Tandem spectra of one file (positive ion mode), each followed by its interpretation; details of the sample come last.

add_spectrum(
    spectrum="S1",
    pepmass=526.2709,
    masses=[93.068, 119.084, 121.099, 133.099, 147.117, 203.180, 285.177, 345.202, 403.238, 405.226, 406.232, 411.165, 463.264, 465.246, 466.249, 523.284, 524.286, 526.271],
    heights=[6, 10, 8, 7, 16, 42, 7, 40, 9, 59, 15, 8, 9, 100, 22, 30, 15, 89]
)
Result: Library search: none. No confident formula. By mass alone: 147.117 C11H15+, 119.084 C9H11+. RT = 356 s

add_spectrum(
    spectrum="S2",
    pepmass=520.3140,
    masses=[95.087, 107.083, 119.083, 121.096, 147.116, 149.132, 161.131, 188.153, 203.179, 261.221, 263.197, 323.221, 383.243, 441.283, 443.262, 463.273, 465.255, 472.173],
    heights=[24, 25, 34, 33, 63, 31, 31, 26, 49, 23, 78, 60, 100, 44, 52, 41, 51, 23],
    label=["", "", "", "", "C11H15+", "C11H17+", "C12H17+", "", "C15H23+", "C18H29O+", "", "C19H31O4+ (C6H15NO6 lost)", "C24H33NO3+•", "C24H41O7+ (CH5NO3 lost)", "C23H39O8+ (C2H7NO2 lost)", "", "", ""]
)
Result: Tentative composition C25H46NO10+. A better scan would help confirm this. RT = 355 s

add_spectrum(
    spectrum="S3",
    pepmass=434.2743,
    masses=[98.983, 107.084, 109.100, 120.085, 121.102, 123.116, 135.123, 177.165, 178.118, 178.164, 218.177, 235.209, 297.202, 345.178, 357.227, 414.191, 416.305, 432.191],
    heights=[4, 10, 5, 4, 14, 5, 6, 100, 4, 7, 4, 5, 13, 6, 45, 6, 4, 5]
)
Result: Tentative composition C21H40NO8+. A better scan would help confirm this. RT = 362 s

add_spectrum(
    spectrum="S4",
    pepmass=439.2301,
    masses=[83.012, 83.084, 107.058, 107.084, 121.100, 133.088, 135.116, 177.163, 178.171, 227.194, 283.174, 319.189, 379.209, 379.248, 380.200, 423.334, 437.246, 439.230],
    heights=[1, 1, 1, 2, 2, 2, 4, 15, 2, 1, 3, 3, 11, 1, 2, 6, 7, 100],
    label=["C4H3O2+", "", "", "", "C9H13+", "", "C10H15+", "C13H21+", "", "", "C12H27O7+ (C9H9NaO lost)", "C19H27O4+ (C2H9NaO4 lost)", "", "", "", "", "", "C21H36NaO8+ (precursor)"]
)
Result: Tentative composition C21H36NaO8+. RT = 361 s

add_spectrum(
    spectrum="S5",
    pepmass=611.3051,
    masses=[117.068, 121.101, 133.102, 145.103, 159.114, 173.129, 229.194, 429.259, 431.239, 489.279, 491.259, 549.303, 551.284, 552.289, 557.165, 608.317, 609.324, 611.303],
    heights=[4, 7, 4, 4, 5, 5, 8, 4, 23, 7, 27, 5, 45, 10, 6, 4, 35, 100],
    label=["C9H9+", "C9H13+", "", "", "", "", "C17H25+", "", "C23H36NaO6+ (C6H12O6 lost)", "", "", "C28H46NaO9+ (CH2O3 lost)", "C29H43O10+ (H5NaO2 lost)", "", "", "", "", "C29H48NaO12+ (precursor)"]
)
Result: Tentative composition C29H48NaO12+. A better scan would help confirm this. RT = 361 s

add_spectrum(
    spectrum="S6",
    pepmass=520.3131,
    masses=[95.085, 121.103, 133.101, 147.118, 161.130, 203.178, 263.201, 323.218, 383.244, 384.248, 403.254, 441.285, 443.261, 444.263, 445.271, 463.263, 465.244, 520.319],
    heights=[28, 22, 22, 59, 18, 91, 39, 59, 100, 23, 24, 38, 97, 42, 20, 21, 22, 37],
    label=["C7H11+", "", "C10H13+", "", "", "C15H23+", "C17H27O2+", "C19H31O4+ (C6H15NO6 lost)", "C24H33NO3+•", "", "", "C24H41O7+ (CH5NO3 lost)", "C23H39O8+ (C2H7NO2 lost)", "", "", "", "", ""]
)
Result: Tentative composition C25H46NO10+. A better scan would help confirm this. RT = 356 s

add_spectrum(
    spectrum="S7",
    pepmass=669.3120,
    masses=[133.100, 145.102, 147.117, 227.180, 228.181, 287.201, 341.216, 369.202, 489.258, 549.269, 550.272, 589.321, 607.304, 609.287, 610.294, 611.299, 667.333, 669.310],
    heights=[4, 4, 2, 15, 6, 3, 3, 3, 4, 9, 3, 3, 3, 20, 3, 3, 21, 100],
    label=["C10H13+", "", "C11H15+", "C17H23+", "", "C19H27O2+", "C15H33O8+", "C21H30NaO4+", "", "C29H41O10+ (C2H9NaO4 lost)", "", "C29H49O12+ (C2HNaO2 lost)", "C30H48NaO11+ (CH2O3 lost)", "", "", "C29H48NaO12+ (C2H2O2 lost)", "", "C31H50NaO14+ (precursor)"]
)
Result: Tentative composition C31H50NaO14+. RT = 352 s

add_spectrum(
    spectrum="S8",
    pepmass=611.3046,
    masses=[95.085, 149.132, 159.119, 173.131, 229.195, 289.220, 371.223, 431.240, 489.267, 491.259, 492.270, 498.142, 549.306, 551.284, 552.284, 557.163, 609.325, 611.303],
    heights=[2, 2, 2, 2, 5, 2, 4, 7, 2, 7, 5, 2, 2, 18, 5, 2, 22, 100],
    label=["C7H11+", "C11H17+", "", "C13H17+", "C17H25+", "", "", "C23H36NaO6+ (C6H12O6 lost)", "", "", "C27H40O8+•", "", "", "C29H43O10+ (H5NaO2 lost)", "C27H45NaO10+•", "", "", "C29H48NaO12+ (precursor)"]
)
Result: Tentative composition C29H48NaO12+. A better scan would help confirm this. RT = 362 s

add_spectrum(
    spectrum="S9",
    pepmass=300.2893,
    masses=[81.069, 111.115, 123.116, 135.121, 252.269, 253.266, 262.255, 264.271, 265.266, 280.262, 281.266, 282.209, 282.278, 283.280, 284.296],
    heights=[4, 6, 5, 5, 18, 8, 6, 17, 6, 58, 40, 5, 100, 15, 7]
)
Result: The ion is C18H38NO2+. A better scan would help confirm this. RT = 353 s

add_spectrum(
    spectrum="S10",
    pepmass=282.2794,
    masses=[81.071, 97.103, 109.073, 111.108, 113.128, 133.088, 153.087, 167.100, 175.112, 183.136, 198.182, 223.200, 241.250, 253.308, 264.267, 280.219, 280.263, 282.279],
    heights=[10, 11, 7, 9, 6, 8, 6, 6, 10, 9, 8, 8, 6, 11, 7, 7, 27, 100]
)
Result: C18H36NO+; most likely C18H35NO as [M+H]+. No structure assigned. RT = 354 s

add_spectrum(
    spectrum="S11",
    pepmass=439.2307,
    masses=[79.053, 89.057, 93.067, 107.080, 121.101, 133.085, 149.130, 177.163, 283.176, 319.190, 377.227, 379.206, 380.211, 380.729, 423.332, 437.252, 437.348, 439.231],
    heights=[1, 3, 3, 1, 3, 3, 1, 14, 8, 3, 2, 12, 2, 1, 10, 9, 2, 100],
    label=["C6H7+", "", "", "", "C9H13+", "C6H13O3+", "", "C13H21+", "", "C19H27O4+ (C2H9NaO4 lost)", "C20H34NaO5+ (CH2O3 lost)", "C19H32NaO6+ (C2H4O2 lost)", "", "", "", "", "", "C21H36NaO8+ (precursor)"]
)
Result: Tentative composition C21H36NaO8+. RT = 360 s

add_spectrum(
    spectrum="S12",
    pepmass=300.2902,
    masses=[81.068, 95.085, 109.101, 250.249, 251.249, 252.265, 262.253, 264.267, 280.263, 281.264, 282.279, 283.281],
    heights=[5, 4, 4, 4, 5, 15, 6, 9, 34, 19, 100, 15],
    label=["", "C7H11+", "C8H13+ (C10H25NO2 lost)", "", "", "", "", "C18H34N+ (2 H2O lost)", "", "", "C18H36NO+ (H2O lost)", ""]
)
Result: The ion is C18H38NO2+. A better scan would help confirm this. RT = 353 s

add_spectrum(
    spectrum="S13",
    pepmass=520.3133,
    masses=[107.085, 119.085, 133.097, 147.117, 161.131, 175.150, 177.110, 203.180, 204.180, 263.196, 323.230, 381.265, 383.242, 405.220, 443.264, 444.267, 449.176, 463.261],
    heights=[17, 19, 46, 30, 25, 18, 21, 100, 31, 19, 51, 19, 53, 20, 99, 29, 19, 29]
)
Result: Tentative composition C25H46NO10+. A better scan would help confirm this. RT = 357 s

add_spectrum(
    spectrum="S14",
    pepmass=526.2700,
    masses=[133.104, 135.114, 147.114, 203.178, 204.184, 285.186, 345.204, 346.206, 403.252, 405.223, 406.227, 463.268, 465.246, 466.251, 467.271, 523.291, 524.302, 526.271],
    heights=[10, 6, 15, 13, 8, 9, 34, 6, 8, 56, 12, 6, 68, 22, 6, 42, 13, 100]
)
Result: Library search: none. No confident formula. RT = 355 s

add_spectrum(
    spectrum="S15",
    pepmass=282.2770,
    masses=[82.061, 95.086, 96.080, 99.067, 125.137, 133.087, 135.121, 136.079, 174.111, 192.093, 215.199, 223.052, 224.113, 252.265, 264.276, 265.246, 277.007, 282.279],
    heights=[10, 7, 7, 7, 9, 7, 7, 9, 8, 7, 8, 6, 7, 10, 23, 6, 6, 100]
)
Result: Tentative composition C18H36NO+. A better scan would help confirm this. RT = 354 s

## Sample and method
Species: Homo sapiens
Instrument: maXis impact HD
Material: stool (fecal swab)
Extract: 90% ethanol-water
Method: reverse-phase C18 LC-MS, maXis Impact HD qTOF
Project: American Gut Phase 1 - Metabolomics
